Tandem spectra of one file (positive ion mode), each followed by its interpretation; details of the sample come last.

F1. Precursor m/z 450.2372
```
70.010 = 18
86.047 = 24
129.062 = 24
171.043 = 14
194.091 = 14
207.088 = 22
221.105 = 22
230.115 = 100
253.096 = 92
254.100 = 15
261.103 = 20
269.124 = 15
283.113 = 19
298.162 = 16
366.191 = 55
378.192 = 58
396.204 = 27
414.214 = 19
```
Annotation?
Mass differences fit 2 H2O to 414.214, 3 H2O to 396.204. Observed at 145 s.

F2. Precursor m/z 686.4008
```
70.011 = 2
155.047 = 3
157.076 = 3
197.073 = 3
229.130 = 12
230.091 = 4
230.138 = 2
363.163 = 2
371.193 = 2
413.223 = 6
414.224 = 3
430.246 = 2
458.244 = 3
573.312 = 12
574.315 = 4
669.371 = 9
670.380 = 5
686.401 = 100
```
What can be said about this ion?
Mass differences fit NH3 to 669.371. Observed at 185 s.

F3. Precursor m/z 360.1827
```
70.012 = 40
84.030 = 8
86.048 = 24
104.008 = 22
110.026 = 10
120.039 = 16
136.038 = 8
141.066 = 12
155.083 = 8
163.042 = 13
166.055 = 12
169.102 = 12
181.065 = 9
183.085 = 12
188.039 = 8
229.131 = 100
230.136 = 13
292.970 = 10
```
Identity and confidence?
Not annotated. Observed at 162 s.

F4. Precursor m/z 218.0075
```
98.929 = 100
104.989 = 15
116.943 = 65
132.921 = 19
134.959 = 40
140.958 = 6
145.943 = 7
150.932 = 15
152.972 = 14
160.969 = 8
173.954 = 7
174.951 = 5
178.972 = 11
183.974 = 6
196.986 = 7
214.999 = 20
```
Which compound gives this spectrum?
Reads as inorganic or metal-containing ion. Observed at 213 s.

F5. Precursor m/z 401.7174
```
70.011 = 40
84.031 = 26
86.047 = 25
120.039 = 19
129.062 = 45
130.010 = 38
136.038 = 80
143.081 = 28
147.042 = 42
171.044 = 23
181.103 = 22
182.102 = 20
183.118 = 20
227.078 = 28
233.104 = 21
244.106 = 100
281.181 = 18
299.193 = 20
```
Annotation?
Not annotated. Observed at 150 s.

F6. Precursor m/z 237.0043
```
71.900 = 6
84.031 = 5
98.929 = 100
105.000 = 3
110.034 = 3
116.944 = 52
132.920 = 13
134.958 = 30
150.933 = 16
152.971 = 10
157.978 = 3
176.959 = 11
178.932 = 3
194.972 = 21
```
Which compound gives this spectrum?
Reads as inorganic or metal-containing ion. Observed at 140 s.

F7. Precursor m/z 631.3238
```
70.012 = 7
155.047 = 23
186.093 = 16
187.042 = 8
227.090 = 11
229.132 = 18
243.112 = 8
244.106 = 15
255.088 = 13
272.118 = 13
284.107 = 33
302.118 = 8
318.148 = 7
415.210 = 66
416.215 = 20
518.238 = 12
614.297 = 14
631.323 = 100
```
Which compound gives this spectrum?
Mass differences fit NH3 to 614.297. Observed at 159 s.

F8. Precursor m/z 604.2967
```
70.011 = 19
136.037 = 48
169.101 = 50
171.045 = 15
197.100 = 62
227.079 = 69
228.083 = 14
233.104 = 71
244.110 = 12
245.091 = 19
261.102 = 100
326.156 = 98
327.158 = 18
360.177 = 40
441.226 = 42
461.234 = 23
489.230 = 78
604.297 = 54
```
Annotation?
Unknown. Observed at 161 s.

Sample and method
Species: Akkermansia muciniphila
MS platform: impact HD
Strain: ATCC BAA-835
Time: 48 h
Treatment: chemical mixture
Setting: anaerobic
Medium: diluted BHI
Extract: 50% methanol-water
Project: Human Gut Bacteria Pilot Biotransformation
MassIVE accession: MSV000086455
